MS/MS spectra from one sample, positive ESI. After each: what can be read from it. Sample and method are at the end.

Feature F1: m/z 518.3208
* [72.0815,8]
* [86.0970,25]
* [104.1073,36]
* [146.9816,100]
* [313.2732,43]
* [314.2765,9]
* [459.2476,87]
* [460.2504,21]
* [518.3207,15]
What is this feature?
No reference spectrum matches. No confident formula. Small ions: 104.1073 C5H14NO+, 86.0970 C5H12N+, 72.0815 C4H10N+. Retention time: 987 s.

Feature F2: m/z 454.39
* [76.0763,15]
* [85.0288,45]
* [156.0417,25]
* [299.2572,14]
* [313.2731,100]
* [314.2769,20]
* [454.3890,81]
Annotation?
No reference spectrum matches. No confident formula. Small ions: 85.0288 C4H5O2+, 76.0763 C3H10NO+. Retention time: 988 s.

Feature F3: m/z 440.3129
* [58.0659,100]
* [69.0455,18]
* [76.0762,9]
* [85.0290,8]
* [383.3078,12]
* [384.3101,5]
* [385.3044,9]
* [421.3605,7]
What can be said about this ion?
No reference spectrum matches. No confident formula. Small ions: 85.0290 C4H5O2+, 76.0762 C3H10NO+, 69.0455 C3H5N2+. Retention time: 990 s.

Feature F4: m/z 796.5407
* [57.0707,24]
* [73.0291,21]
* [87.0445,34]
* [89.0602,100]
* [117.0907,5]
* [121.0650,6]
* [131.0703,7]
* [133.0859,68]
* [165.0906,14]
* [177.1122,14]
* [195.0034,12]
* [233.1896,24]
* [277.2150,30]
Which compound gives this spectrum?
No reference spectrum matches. No confident formula. Small ions: 133.0859 C6H13O3+, 131.0703 C6H11O3+, 121.0650 C8H9O+, 89.0602 C4H9O2+, 87.0445 C4H7O2+, 73.0291 C3H5O2+. Retention time: 992 s.

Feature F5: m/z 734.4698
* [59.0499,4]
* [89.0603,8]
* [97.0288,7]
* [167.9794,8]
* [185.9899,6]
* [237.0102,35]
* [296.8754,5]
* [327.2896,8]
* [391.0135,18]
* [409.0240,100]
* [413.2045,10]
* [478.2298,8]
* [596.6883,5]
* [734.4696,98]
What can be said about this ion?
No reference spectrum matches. No confident formula. Small ions: 97.0288 C5H5O2+, 89.0603 C4H9O2+. Retention time: 994 s.

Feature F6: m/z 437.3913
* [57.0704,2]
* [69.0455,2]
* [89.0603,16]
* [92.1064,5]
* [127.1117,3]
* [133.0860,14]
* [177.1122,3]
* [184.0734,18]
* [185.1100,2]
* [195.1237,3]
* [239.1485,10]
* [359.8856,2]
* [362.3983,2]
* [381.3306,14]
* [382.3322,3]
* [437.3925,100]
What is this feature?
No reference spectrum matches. No confident formula. Small ions: 133.0860 C6H13O3+, 127.1117 C8H15O+, 89.0603 C4H9O2+, 57.0704 C4H9+. Retention time: 994 s.

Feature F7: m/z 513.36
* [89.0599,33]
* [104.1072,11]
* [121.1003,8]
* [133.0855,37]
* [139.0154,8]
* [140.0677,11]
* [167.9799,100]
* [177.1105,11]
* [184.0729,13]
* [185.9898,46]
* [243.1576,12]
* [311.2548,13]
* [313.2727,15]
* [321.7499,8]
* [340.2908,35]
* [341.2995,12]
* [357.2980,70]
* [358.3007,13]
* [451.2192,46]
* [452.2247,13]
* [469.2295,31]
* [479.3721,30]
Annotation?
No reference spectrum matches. No confident formula. Small ions: 104.1072 C5H14NO+, 89.0599 C4H9O2+. Retention time: 995 s.

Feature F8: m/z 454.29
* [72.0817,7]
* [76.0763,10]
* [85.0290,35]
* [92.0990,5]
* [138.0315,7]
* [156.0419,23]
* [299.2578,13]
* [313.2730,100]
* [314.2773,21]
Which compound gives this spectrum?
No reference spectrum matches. No confident formula. Small ions: 85.0290 C4H5O2+, 76.0763 C3H10NO+. Retention time: 996 s.

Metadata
Species: Theonella swinhoei
Instrument: Q Exactive
Preparation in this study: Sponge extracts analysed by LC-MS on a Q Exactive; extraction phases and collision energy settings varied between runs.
Sample: material: sponge tissue
Title: Theonella swinhoei (white chemotype)
